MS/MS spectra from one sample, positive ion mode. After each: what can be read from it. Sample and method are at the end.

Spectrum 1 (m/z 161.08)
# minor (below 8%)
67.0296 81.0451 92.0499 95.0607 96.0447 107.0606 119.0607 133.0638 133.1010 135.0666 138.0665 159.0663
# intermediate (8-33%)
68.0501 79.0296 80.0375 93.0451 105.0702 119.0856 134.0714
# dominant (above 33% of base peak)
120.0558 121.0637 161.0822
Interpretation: Fragments with one fitting formula: 96.0447 C5H6NO+, 95.0607 C5H7N2+, 93.0451 C5H5N2+, 79.0296 C4H3N2+, 67.0296 C3H3N2+. No confident formula. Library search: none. RT 10.4 min.

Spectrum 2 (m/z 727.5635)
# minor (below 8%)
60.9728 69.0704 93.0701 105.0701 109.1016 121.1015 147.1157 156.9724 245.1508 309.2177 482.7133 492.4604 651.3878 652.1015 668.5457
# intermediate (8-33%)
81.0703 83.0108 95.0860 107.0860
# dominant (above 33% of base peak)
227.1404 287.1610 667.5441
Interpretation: Fragments with one fitting formula: 109.1016 C8H13+, 107.0860 C8H11+, 95.0860 C7H11+, 93.0701 C7H9+, 81.0703 C6H9+. No confident formula. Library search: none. RT 10.4 min.

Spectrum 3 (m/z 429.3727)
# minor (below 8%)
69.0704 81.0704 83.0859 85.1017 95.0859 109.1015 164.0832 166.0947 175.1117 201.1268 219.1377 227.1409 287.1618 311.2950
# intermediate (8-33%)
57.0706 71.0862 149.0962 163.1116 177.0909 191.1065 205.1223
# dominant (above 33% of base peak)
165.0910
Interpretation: Fragments with one fitting formula: 163.1116 C11H15O+, 149.0962 C10H13O+, 95.0859 C7H11+, 85.1017 C6H13+, 81.0704 C6H9+. No confident formula. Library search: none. RT 10.4 min.

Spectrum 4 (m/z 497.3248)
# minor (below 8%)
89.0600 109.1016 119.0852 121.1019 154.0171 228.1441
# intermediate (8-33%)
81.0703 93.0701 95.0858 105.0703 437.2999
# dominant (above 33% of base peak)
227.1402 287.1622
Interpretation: Fragments with one fitting formula: 105.0703 C8H9+, 95.0858 C7H11+, 93.0701 C7H9+, 89.0600 C4H9O2+, 81.0703 C6H9+. No confident formula. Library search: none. RT 10.4 min.

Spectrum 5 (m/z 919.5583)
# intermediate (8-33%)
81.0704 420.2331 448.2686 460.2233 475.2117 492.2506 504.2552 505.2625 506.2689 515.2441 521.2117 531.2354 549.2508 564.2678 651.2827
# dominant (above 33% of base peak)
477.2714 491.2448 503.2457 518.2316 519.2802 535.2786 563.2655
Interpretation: Fragments with one fitting formula: 81.0704 C6H9+. No confident formula. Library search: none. RT 10.4 min.

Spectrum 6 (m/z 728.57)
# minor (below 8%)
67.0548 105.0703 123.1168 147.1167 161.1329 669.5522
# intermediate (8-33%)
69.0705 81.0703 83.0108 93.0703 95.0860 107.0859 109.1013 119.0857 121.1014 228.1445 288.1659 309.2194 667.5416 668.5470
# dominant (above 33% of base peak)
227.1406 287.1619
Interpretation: Fragments with one fitting formula: 119.0857 C9H11+, 107.0859 C8H11+, 95.0860 C7H11+, 93.0703 C7H9+, 81.0703 C6H9+. No confident formula. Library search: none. RT 10.4 min.

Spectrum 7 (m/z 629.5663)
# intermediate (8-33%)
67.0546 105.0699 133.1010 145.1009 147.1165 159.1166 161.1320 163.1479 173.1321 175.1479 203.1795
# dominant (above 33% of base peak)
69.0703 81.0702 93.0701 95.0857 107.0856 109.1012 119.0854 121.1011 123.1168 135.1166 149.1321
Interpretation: Fragments with one fitting formula: 149.1321 C11H17+, 109.1012 C8H13+, 107.0856 C8H11+, 95.0857 C7H11+, 81.0702 C6H9+. No confident formula. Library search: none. RT 10.4 min.

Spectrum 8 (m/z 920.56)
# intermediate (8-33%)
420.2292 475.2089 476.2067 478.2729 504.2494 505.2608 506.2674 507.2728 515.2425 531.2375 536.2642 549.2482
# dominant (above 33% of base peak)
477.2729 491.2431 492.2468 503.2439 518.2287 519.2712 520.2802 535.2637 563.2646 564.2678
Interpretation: C55H75N4O8+; most likely C55H74N4O8 as [M+H]+. No structure assigned. What was isolated is the M+1 isotope of that ion. RT 10.4 min.

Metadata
Species: Euphorbiaceae
Instrument: Q-Exactive Plus
Preparation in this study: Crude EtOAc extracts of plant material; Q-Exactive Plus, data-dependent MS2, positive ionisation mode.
Setting: New Caledonia
Extract: ethyl acetate
Material: plant crude extract
Method: Q-Exactive Plus, ddMS2, positive mode
Project: New Caledonian Euphorbiaceae part1
